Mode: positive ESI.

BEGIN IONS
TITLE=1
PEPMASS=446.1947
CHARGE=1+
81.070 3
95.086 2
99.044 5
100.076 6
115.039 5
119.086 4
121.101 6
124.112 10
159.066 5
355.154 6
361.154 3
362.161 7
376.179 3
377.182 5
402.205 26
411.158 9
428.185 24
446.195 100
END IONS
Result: Ion formula probably C25H29NNaO5+. It comes off at 684 s.
Annotated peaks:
- 446.195: C25H29NNaO5+ precursor
- 428.185: C25H27NNaO4+ (H2O lost)
- 402.205: C24H29NNaO3+ (CO2 lost)
- 159.066: C7H11O4+
- 124.112: C8H14N+
- 121.101: C9H13+
- 119.086: C9H11+
- 115.039: C5H7O3+
- 100.076: C5H10NO+
- 99.044: C5H7O2+
- 95.086: C7H11+
- 81.070: C6H9+

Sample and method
Sample origin: Solanum lycopersicum
MS platform: Q Exactive
Study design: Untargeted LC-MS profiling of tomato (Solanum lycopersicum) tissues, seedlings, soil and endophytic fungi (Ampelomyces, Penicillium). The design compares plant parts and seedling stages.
This injection: material: Surface; method: Scherzo column, positive ESI, Q Exactive; extract: moist swab (50% ethanol)
Project: Tomato Endophyte Positive Mode
